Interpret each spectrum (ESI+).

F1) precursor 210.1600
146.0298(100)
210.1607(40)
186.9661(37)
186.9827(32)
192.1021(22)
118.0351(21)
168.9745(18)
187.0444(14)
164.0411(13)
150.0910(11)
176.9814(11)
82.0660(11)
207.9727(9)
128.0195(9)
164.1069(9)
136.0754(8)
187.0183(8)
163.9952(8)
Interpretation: Ion formula probably C11H20N3O+. Another ion of the same compound would help confirm this. Some main peaks are unassigned, so the spectrum may be mixed. RT = 0.5 min

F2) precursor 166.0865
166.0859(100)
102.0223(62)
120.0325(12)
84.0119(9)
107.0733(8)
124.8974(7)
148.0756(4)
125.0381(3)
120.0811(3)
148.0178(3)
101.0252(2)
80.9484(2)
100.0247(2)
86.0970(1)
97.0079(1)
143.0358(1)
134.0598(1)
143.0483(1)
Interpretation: Ion formula probably C9H12NO2+. A better scan would help confirm this. RT = 0.7 min

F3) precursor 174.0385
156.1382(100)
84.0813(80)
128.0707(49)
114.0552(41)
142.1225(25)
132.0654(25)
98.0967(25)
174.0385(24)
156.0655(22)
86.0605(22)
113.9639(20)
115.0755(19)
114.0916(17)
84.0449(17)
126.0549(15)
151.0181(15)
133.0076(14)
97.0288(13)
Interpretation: Ion formula C5H5N5NaO+; adduct and structure open. Another ion of the same compound would help confirm this. RT = 0.8 min

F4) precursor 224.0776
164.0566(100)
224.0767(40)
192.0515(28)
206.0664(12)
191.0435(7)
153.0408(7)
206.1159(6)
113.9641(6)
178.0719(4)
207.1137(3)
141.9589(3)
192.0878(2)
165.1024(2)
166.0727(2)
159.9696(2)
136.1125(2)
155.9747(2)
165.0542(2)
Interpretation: C8H10N5O3+; most likely C8H9N5O3 as [M+H]+. No structure assigned. RT = 1.0 min.
Peak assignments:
153.0408 = C5H5N4O2+ (loss of C3H5NO)
164.0566 = C6H6N5O+ (loss of C2H4O2)
192.0515 = C7H6N5O2+ (loss of CH4O)
224.0767 = C8H10N5O3+ precursor

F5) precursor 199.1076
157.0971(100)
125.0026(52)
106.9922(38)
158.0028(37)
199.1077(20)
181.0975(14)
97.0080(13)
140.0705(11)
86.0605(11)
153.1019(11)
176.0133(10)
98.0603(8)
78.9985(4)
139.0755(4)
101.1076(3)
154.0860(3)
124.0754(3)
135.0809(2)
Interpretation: Ion formula C9H15N2O3+; adduct and structure open. Another ion of the same compound would help confirm this. RT = 1.0 min

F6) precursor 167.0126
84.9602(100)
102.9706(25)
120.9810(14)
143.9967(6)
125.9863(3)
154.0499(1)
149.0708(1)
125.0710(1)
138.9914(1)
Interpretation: Reads as inorganic or metal-containing ion. RT = 1.9 min

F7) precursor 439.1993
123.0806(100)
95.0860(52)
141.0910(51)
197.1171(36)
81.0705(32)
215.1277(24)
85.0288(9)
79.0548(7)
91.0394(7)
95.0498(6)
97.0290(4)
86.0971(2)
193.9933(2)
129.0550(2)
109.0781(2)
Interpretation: Low-mass fragments fit 141.0910 C8H13O2+, 123.0806 C8H11O+, 95.0860 C7H11+, 95.0498 C6H7O+, 91.0394 C3H7O3+, 85.0288 C4H5O2+, 81.0705 C6H9+, 79.0548 C6H7+. Ranked ion formulas (unconfirmed): C22H32ClN2O5+, score 0.17. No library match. RT = 2.1 min

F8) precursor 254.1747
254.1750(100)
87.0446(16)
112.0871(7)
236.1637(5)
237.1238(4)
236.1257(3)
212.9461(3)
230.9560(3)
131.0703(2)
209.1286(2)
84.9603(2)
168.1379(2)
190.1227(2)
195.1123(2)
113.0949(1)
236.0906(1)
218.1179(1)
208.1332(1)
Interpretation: Ion formula C14H24NO3+; adduct and structure open. RT = 2.1 min

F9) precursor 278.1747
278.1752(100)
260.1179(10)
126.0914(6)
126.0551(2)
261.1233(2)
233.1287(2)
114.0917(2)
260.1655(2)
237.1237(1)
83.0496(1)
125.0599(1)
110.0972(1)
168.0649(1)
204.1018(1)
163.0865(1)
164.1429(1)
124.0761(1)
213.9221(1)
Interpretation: Ion formula probably C16H24NO3+. RT = 2.2 min

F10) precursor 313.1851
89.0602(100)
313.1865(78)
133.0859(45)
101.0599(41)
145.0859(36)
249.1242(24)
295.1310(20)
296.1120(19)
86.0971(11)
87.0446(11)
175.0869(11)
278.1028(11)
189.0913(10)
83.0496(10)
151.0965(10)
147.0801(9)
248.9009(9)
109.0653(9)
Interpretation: Low-mass fragments fit 145.0859 C7H13O3+, 133.0859 C6H13O3+, 109.0653 C7H9O+, 101.0599 C5H9O2+, 89.0602 C4H9O2+, 87.0446 C4H7O2+, 86.0971 C5H12N+, 83.0496 C5H7O+. Often a marker: 133.0859 (polyethylene glycol unit), 89.0602 (polyethylene glycol unit); isomers are possible. Formula: undetermined. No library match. RT = 2.6 min

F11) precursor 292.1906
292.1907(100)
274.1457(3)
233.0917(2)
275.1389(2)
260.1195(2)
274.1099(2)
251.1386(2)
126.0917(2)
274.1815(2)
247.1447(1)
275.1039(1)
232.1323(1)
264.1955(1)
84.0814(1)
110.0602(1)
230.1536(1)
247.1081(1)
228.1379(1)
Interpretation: C17H26NO3+; most likely C17H25NO3 as [M+H]+. No structure assigned. RT = 2.7 min

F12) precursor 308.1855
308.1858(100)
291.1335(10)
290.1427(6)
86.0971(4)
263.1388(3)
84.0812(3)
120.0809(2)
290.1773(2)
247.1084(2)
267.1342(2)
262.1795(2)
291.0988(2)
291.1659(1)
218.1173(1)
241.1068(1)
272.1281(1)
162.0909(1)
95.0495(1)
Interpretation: Ion formula probably C17H26NO4+. RT = 2.9 min

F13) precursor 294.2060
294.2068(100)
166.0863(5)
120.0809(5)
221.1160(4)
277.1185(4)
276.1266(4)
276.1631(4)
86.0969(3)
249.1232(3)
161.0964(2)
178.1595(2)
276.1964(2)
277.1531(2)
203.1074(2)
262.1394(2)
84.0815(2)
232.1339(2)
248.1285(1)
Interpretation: C17H28NO3+; most likely C17H27NO3 as [M+H]+. No structure assigned. RT = 2.9 min.
Peak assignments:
84.0815 = C5H10N+
86.0969 = C5H12N+
120.0809 = C8H10N+ (loss of C9H18O3)
161.0964 = C11H13O+ (loss of C6H15NO2)
166.0863 = C9H12NO2+ (loss of C8H16O)
178.1595 = C12H20N+ (loss of C5H8O3)
232.1339 = C14H18NO2+ (loss of C3H10O)
276.1964 = C17H26NO2+ (loss of H2O)
294.2068 = C17H28NO3+ precursor

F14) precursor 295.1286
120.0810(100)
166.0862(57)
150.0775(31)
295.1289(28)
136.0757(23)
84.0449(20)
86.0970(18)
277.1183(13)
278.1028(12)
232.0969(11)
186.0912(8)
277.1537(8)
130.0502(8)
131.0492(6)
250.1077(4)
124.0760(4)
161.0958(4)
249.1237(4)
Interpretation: [M+H]+ of C14H18N2O5, probably Glutamylphenylalanine, NC(CCC(=O)NC(Cc1ccccc1)C(=O)O)C(=O)O. Likely class: Carboxylic acids and derivatives. RT = 2.9 min.
Peak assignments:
84.0449 = C4H6NO+
86.0970 = C5H12N+
120.0810 = C8H10N+ phenylalanine immonium
124.0760 = C7H10NO+ (loss of C7H9NO4)
130.0502 = C5H8NO3+ (loss of C9H11NO2)
131.0492 = C9H7O+ (loss of C5H12N2O4)
136.0757 = C8H10NO+ (loss of C6H9NO4)
166.0862 = C9H12NO2+ (loss of C5H7NO3)
186.0912 = C12H12NO+ (loss of C2H7NO4)
232.0969 = C13H14NO3+ (loss of CH5NO2)
250.1077 = C13H16NO4+ (loss of CH3NO)
277.1183 = C14H17N2O4+ (loss of H2O)
278.1028 = C14H16NO5+ (loss of NH3)
295.1289 = C14H19N2O5+ precursor
Chance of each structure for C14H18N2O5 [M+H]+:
Glutamylphenylalanine, NC(CCC(=O)NC(Cc1ccccc1)C(=O)O)C(=O)O 0.77
something else 0.23

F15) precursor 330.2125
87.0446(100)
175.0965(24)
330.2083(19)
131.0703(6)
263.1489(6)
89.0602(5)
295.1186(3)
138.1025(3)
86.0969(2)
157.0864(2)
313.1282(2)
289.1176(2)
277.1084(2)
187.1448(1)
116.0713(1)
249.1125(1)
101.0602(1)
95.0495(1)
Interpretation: Low-mass fragments fit 87.0446 C4H7O2+. Formula: undetermined. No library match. RT = 3.1 min

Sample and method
Source given for the study: environmental samples
MS platform: Q Exactive
Preparation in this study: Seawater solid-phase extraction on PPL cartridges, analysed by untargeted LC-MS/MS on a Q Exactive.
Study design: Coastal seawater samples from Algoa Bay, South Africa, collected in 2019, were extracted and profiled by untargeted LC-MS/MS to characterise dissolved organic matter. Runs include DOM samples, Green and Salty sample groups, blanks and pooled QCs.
Run details: material: coastal sea water DOM; extract: PPL solid-phase extraction
Study: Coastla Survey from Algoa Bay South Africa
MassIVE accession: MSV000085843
